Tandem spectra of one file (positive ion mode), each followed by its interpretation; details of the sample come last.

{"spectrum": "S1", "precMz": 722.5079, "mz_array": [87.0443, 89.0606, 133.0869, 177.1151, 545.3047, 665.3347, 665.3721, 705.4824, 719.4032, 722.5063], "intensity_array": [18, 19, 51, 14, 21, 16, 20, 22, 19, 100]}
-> The ion is C37H72NO12+. This scan alone may not settle the call. Elutes at 6.4 min.

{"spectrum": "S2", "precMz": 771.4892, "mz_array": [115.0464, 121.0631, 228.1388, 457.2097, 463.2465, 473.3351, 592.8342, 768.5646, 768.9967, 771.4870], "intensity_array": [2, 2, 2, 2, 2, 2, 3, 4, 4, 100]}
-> Best ion formula, uncertain: C39H72NaO13+. This scan alone may not settle the call. Elutes at 6.4 min.

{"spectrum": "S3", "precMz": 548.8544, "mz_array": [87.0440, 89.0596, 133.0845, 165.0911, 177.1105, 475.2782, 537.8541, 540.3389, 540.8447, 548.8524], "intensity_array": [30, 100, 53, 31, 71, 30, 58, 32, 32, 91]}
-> By mass alone: 165.0911 C10H13O2+, 89.0596 C4H9O2+, 87.0440 C4H7O2+. Elutes at 6.4 min.

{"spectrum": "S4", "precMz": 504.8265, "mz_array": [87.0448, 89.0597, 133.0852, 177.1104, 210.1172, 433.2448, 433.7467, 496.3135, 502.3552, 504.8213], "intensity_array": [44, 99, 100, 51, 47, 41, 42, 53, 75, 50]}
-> By mass alone: 89.0597 C4H9O2+. Elutes at 6.4 min.

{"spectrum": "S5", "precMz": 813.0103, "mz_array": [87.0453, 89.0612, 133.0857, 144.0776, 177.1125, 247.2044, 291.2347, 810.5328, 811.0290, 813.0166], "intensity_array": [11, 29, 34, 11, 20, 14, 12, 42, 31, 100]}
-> By mass alone: 133.0857 C6H13O3+. Elutes at 6.2 min.

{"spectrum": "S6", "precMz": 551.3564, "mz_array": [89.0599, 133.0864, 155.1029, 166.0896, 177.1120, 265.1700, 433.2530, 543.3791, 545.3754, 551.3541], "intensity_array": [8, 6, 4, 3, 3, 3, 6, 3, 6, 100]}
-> By mass alone: 133.0864 C6H13O3+, 89.0599 C4H9O2+. Elutes at 6.5 min.

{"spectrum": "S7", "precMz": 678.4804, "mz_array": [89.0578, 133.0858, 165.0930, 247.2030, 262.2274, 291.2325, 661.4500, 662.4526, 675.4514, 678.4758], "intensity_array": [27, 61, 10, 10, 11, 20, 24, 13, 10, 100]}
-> The ion is C35H68NO11+. This scan alone may not settle the call. Elutes at 6.4 min.

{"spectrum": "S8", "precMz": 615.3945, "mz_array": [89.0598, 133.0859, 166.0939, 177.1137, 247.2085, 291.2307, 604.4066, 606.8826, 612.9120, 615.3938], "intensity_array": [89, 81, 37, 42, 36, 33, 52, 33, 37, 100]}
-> Best ion formula, uncertain: C29H59O13+. This scan alone may not settle the call. Elutes at 6.3 min.

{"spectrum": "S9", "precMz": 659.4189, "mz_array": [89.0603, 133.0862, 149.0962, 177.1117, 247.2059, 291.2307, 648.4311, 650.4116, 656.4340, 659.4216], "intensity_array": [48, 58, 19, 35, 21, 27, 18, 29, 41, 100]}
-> By mass alone: 149.0962 C10H13O+, 133.0862 C6H13O3+. Elutes at 6.3 min.

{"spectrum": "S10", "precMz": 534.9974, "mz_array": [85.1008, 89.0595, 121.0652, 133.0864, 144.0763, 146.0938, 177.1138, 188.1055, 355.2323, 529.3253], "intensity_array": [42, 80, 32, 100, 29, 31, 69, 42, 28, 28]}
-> By mass alone: 144.0763 C5H10N3O2+, 133.0864 C6H13O3+, 121.0652 C8H9O+, 89.0595 C4H9O2+, 85.1008 C6H13+. Elutes at 6.3 min.

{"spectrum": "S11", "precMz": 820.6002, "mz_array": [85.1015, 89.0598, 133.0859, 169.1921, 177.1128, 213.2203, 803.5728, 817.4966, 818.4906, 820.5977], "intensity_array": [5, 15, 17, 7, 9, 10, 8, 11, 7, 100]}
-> Best ion formula, uncertain: C40H86NO15+. Elutes at 6.6 min.

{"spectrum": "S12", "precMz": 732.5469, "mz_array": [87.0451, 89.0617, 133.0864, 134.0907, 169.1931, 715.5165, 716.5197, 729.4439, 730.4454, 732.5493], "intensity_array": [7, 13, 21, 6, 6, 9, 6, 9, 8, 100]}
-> C36H78NO13+; most likely C36H74O13 as [M+NH4]+. No structure assigned. Elutes at 6.6 min.

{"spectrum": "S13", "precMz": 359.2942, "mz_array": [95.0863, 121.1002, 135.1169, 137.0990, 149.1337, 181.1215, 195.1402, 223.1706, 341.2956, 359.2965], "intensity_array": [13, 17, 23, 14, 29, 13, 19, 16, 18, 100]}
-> The ion is C24H39O2+. This scan alone may not settle the call. Elutes at 6.4 min.

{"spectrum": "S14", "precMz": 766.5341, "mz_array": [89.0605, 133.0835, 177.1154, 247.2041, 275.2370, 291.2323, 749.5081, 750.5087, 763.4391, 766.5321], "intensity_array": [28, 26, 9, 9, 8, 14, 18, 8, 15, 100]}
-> Best ion formula, uncertain: C39H76NO13+. This scan alone may not settle the call. Elutes at 6.4 min.

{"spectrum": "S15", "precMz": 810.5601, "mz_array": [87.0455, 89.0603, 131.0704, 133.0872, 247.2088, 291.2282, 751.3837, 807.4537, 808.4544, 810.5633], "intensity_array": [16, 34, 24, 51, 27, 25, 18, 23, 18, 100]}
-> By mass alone: 131.0704 C6H11O3+. Elutes at 6.4 min.

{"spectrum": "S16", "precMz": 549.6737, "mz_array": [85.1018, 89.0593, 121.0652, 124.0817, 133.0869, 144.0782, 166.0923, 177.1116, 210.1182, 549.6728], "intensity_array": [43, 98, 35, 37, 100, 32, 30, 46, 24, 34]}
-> By mass alone: 121.0652 C8H9O+, 89.0593 C4H9O2+. Elutes at 6.3 min.

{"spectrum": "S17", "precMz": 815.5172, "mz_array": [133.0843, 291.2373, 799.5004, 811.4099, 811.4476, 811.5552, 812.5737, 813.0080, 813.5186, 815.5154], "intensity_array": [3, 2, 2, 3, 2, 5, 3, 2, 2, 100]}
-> Best ion formula, uncertain: C45H77NaO9P+. Another ion of the same compound would help confirm this. Elutes at 6.4 min.

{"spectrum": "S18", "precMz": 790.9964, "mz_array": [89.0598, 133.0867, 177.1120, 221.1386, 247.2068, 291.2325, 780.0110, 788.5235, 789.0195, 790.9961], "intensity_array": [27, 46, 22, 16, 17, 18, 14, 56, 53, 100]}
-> By mass alone: 89.0598 C4H9O2+. Elutes at 6.3 min.

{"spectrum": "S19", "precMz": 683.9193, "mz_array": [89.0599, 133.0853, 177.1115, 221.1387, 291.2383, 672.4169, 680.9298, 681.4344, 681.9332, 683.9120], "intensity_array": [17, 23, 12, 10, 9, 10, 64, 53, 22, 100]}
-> By mass alone: 89.0599 C4H9O2+. Elutes at 6.3 min.

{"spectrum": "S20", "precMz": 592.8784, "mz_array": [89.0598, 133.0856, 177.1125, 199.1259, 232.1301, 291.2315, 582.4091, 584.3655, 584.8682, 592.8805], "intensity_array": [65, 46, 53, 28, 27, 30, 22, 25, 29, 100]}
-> By mass alone: 133.0856 C6H13O3+, 89.0598 C4H9O2+. Elutes at 6.3 min.

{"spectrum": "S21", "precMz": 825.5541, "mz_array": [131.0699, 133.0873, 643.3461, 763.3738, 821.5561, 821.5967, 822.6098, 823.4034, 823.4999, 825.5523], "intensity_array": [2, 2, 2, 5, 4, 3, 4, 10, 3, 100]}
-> Best ion formula, uncertain: C40H82NaO15+. Another ion of the same compound would help confirm this. Elutes at 6.6 min.

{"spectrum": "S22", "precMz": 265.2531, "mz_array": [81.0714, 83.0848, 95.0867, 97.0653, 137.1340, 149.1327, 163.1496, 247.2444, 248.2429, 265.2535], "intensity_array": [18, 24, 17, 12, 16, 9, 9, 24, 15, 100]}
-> The ion is C18H33O+. Elutes at 6.5 min.

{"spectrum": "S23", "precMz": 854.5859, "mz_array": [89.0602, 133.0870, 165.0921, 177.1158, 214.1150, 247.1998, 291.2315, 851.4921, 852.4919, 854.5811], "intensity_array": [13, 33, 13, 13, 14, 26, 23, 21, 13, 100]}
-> Best ion formula, uncertain: C43H84NO15+. This scan alone may not settle the call. Elutes at 6.4 min.

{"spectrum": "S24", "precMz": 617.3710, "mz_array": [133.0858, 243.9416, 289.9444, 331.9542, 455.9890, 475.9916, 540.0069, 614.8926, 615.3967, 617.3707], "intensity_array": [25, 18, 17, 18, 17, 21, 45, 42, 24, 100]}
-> By mass alone: 133.0858 C6H13O3+. Elutes at 6.3 min.

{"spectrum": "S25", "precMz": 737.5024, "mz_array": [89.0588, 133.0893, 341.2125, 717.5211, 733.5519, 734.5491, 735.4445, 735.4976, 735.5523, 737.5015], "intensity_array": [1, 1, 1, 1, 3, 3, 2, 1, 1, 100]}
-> Best ion formula, uncertain: C36H74NaO13+. Another ion of the same compound would help confirm this. Elutes at 6.6 min.

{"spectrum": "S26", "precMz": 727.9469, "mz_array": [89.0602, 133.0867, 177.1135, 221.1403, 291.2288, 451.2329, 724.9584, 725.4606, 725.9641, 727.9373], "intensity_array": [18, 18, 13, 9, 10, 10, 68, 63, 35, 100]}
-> Unassigned. Elutes at 6.3 min.

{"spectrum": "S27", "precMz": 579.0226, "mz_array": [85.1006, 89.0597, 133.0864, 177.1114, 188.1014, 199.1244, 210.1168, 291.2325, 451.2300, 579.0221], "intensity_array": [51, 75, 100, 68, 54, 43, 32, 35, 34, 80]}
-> By mass alone: 89.0597 C4H9O2+. Elutes at 6.3 min.

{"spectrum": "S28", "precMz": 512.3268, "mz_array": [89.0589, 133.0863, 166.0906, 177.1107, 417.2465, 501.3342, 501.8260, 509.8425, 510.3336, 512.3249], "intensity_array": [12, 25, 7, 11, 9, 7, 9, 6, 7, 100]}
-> By mass alone: 133.0863 C6H13O3+. Elutes at 6.5 min.

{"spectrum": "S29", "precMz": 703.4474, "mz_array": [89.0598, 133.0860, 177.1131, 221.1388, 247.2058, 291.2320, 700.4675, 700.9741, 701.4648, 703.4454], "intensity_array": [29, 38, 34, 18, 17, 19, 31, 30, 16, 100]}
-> By mass alone: 133.0860 C6H13O3+, 89.0598 C4H9O2+. Elutes at 6.3 min.

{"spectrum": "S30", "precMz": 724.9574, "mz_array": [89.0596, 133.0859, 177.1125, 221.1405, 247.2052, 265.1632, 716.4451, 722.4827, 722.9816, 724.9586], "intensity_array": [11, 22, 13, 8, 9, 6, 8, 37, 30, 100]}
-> By mass alone: 133.0859 C6H13O3+, 89.0596 C4H9O2+. Elutes at 6.3 min.

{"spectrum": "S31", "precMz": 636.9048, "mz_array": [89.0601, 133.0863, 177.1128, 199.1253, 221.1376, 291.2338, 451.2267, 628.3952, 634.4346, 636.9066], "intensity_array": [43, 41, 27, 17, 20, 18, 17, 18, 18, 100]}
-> By mass alone: 133.0863 C6H13O3+, 89.0601 C4H9O2+. Elutes at 6.3 min.

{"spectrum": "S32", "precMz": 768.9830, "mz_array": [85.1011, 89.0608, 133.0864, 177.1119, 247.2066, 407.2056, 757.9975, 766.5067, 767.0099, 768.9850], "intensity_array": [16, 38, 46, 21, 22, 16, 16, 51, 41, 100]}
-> By mass alone: 133.0864 C6H13O3+, 85.1011 C6H13+. Elutes at 6.3 min.

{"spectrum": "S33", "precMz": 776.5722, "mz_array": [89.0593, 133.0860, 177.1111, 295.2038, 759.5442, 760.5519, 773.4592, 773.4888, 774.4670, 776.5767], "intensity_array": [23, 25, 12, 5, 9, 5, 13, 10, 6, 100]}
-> Best ion formula, uncertain: C38H82NO14+. This scan alone may not settle the call. Elutes at 6.6 min.

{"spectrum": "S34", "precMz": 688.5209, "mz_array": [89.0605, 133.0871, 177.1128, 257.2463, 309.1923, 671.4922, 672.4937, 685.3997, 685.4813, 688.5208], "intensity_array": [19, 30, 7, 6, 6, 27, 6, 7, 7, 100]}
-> The ion is C34H74NO12+. This scan alone may not settle the call. Elutes at 6.6 min.

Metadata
Organism: Homo sapiens
MS platform: maXis impact HD
Method: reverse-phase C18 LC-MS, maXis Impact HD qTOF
Extract: 90% ethanol-water
Material: stool (fecal swab)
Project: American Gut Phase 1 - Metabolomics
MassIVE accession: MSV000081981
